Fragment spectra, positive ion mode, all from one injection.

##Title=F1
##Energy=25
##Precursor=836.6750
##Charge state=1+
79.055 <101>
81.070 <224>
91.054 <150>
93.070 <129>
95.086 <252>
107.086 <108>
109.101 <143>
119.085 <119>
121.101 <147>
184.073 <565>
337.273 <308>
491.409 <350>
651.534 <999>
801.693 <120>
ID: Fragments with one fitting formula: 121.101 C9H13+, 119.085 C9H11+, 109.101 C8H13+, 107.086 C8H11+, 95.086 C7H11+, 93.070 C7H9+, 91.054 C7H7+, 81.070 C6H9+, 79.055 C6H7+. Commonly read as 91.054 (benzyl or tropylium), though other structures fit. No confident formula. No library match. Retention 842 s.

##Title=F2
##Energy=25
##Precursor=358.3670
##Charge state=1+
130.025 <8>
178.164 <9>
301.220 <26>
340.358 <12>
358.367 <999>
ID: Best ion formula, uncertain: C22H48NO2+. Retention 844 s.

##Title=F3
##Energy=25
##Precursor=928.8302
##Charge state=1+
81.070 <540> = C6H9+
83.086 <284> = C6H11+
88.112 <506>
95.086 <428> = C7H11+
97.102 <351> = C7H13+
102.128 <321>
135.116 <267>
293.210 <269> = C18H29O3+
301.236 <590>
601.514 <999>
603.536 <325> = C39H71O4+
627.520 <249>
629.545 <755>
631.564 <549> = C41H75O4+
ID: Ion formula C59H110NO6+; adduct and structure open. Retention 849 s.

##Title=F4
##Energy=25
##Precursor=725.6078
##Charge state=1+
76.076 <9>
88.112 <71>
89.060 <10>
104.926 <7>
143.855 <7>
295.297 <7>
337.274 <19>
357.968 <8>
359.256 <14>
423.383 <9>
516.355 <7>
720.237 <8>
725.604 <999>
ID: Best ion formula, uncertain: C45H82NaO5+. This ion alone may not settle the call. Retention 852 s.

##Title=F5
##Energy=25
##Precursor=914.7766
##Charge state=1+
81.070 <376> = C6H9+
95.086 <417> = C7H11+
121.101 <322> = C9H13+
179.143 <346> = C12H19O+
277.215 <393>
575.501 <675>
589.481 <320>
597.487 <444> = C39H65O4+
599.501 <455>
601.517 <999>
613.482 <539> = C39H65O5+
615.497 <367> = C39H67O5+
617.508 <500>
879.741 <376>
ID: Ion formula C57H104NO7+; adduct and structure open. Retention 852 s.

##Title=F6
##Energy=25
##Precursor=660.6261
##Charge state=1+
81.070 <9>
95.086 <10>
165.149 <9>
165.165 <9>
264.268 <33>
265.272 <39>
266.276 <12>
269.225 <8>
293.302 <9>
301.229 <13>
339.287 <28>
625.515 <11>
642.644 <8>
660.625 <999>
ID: Ion formula C41H83NNaO3+; adduct and structure open. This ion alone may not settle the call. Retention 853 s.

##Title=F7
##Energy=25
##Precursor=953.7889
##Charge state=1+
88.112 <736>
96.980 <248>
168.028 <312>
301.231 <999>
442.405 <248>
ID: Best ion formula, uncertain: C59H105N2O7+. This ion alone may not settle the call. Retention 856 s.

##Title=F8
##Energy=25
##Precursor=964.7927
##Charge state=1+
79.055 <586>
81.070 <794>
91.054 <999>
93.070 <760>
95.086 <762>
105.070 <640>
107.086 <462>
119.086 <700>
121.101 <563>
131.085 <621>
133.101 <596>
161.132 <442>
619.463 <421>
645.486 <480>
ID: Fragments with one fitting formula: 133.101 C10H13+, 131.085 C10H11+, 121.101 C9H13+, 119.086 C9H11+, 107.086 C8H11+, 105.070 C8H9+, 95.086 C7H11+, 93.070 C7H9+, 91.054 C7H7+, 81.070 C6H9+, 79.055 C6H7+. Commonly read as 91.054 (benzyl or tropylium), though other structures fit. No confident formula. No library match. Retention 861 s.

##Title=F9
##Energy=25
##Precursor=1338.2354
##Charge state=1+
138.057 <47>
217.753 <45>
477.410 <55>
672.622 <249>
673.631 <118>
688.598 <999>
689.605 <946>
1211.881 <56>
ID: Ion formula C84H166KN2O6+; adduct and structure open. This ion alone may not settle the call. Much of the strong signal is not assigned to this ion. Retention 861 s.

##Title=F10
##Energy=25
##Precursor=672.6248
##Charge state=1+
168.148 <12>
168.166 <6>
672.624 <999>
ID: Ion formula C42H83NNaO3+; adduct and structure open. This ion alone may not settle the call. Retention 862 s.

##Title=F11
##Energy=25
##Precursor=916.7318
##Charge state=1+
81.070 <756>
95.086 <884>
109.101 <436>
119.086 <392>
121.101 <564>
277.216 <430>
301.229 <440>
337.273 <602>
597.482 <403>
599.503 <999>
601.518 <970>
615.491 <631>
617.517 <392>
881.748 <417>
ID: Best ion formula, uncertain: C59H96NO6+. The selected precursor is its M+2 isotope peak. Retention 862 s.

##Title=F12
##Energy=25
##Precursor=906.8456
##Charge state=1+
81.070 <303> = C6H9+
83.086 <146> = C6H11+
88.113 <169>
95.086 <421> = C7H11+
109.101 <280> = C8H13+
135.117 <178> = C10H15+
263.236 <165> = C18H31O+
575.503 <999>
577.518 <255> = C37H69O4+
599.503 <532>
605.549 <396> = C39H73O4+
607.565 <311> = C39H75O4+
615.498 <225>
855.738 <172>
ID: Best ion formula, uncertain: C57H112NO6+. Retention 864 s.

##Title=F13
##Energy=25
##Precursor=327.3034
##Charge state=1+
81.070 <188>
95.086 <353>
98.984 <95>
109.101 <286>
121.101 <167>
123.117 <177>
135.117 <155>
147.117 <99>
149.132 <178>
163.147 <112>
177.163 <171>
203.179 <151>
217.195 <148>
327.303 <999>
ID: Fragments with one fitting formula: 149.132 C11H17+, 147.117 C11H15+, 135.117 C10H15+, 123.117 C9H15+, 121.101 C9H13+, 109.101 C8H13+, 95.086 C7H11+, 81.070 C6H9+. No confident formula. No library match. Retention 875 s.

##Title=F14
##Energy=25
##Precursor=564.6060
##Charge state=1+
85.101 <29>
89.060 <43>
133.086 <39>
284.294 <999> = C18H38NO+
564.606 <288> = C38H78NO+ (precursor)
ID: Best ion formula, uncertain: C38H78NO+. Retention 884 s.
Structure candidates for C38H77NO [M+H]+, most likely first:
  CCCCCCCCCCCCCCCCCCCCNC(=O)CCCCCCCCCCCCCCCCC (in silico) (0.10)
  other (0.90)

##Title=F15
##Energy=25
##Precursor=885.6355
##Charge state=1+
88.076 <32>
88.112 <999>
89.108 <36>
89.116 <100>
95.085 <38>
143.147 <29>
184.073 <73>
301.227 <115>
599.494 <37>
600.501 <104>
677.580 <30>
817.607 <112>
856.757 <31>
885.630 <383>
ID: Ion formula C55H90KO6+; adduct and structure open. This ion alone may not settle the call. Retention 885 s.

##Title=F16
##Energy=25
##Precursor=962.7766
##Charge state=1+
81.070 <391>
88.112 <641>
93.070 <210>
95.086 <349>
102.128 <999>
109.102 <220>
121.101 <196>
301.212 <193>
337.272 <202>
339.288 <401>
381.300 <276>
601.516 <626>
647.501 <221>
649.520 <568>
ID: Fragments with one fitting formula: 121.101 C9H13+, 109.102 C8H13+, 102.128 C6H16N+, 95.086 C7H11+, 93.070 C7H9+, 88.112 C5H14N+, 81.070 C6H9+. No confident formula. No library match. Retention 886 s.

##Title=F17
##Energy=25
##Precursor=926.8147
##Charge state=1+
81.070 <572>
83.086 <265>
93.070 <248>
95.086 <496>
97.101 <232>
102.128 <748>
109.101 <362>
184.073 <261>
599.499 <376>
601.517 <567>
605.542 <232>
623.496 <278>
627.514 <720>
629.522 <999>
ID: Best ion formula, uncertain: C59H108NO6+. Retention 888 s.

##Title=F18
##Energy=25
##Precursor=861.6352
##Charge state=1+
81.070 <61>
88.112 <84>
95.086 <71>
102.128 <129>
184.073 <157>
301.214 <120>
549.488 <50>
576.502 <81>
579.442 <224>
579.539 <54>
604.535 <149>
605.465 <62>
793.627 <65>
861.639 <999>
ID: Fragments with one fitting formula: 102.128 C6H16N+, 95.086 C7H11+, 88.112 C5H14N+, 81.070 C6H9+. No confident formula. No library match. Retention 892 s.

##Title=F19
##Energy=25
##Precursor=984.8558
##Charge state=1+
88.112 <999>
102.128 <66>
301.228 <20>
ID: Fragments with one fitting formula: 102.128 C6H16N+, 88.112 C5H14N+. No confident formula. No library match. Retention 893 s.

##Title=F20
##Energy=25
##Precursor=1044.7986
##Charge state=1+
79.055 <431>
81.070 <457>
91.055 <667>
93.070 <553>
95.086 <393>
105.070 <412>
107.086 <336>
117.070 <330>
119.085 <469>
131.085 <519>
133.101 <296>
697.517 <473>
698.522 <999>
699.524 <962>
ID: Fragments with one fitting formula: 133.101 C10H13+, 131.085 C10H11+, 119.085 C9H11+, 117.070 C9H9+, 107.086 C8H11+, 105.070 C8H9+, 95.086 C7H11+, 93.070 C7H9+, 91.055 C7H7+, 81.070 C6H9+, 79.055 C6H7+. Commonly read as 91.055 (benzyl or tropylium), though other structures fit. No confident formula. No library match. Retention 896 s.

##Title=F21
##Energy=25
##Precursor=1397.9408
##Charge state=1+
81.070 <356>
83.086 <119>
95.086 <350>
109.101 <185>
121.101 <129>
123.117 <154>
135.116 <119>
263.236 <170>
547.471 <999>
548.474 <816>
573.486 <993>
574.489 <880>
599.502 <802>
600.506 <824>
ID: Best ion formula, uncertain: C77H139O17P2+. This ion alone may not settle the call. Much of the strong signal is not assigned to this ion. Retention 901 s.

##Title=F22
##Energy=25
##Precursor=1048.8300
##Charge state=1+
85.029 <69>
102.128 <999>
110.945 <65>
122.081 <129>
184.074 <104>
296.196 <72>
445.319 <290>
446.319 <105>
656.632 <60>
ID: Fragments with one fitting formula: 122.081 C4H12NO3+, 102.128 C6H16N+, 85.029 C4H5O2+. No confident formula. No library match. Retention 908 s.

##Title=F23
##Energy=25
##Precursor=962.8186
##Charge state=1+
81.070 <37>
88.076 <27>
88.112 <999>
95.086 <39>
102.128 <76>
109.101 <22>
339.288 <21>
599.503 <34>
601.518 <237> = C39H69O4+
ID: Best ion formula, uncertain: C62H108NO6+. This scan alone may not settle the call. Retention 910 s.

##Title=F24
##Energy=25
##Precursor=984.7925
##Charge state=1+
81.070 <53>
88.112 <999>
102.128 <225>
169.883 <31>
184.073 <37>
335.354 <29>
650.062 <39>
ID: Best ion formula, uncertain: C64H104NO6+. The selected precursor is its M+2 isotope peak. Retention 913 s.

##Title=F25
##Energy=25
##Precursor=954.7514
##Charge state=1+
79.055 <231> = C6H7+
81.070 <339> = C6H9+
91.054 <328> = C7H7+
93.070 <277> = C7H9+
95.086 <361> = C7H11+
102.128 <247>
105.070 <210> = C8H9+
119.085 <210> = C9H11+
121.101 <304> = C9H13+
131.085 <205> = C10H11+
133.101 <230> = C10H13+
609.485 <999>
647.500 <245>
649.518 <395> = C43H69O4+
ID: Ion formula C62H100NO6+; adduct and structure open. Retention 916 s.

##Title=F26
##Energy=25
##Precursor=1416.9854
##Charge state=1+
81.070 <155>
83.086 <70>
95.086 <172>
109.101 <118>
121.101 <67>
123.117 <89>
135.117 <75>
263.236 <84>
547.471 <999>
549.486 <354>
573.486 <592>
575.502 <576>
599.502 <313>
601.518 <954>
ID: Best ion formula, uncertain: C77H144NO17P2+. Much of the strong signal is not assigned to this ion. Retention 923 s.

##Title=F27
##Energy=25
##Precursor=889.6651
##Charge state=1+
81.070 <138> = C6H9+
83.086 <78> = C6H11+
88.112 <281>
95.086 <182> = C7H11+
102.128 <91>
109.101 <95> = C8H13+
123.117 <72> = C9H15+
313.272 <100>
575.503 <188> = C37H67O4+
576.505 <560> = C39H69K+•
577.512 <874> = C39H70K+
578.517 <999> = C39H71K+•
616.496 <70>
889.667 <325> = C55H94KO6+ (precursor)
ID: Best ion formula, uncertain: C55H94KO6+. Retention 929 s.

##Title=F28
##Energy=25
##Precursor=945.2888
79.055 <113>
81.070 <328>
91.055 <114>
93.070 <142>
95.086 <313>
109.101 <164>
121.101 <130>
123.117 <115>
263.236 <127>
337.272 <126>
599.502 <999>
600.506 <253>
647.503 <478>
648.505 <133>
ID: Fragments with one fitting formula: 123.117 C9H15+, 121.101 C9H13+, 109.101 C8H13+, 95.086 C7H11+, 93.070 C7H9+, 91.055 C7H7+, 81.070 C6H9+, 79.055 C6H7+. No confident formula. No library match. The spectrum may be mixed. Retention 934 s.

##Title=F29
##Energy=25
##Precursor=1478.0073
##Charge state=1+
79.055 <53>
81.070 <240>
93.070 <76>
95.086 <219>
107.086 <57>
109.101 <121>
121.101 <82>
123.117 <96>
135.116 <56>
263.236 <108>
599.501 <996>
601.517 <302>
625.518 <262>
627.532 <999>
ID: Ion formula C83H147O17P2+; adduct and structure open. Much of the strong signal is not assigned to this ion. Retention 936 s.

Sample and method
Organism or sample type: Mus musculus
Mass spectrometer: Thermo Q Exactive Plus Orbitrap
Method: positive mode, reversed phase C18
Material: liver
Genotype: wild type
Treatment: 24 h fasting, no NAC
Sample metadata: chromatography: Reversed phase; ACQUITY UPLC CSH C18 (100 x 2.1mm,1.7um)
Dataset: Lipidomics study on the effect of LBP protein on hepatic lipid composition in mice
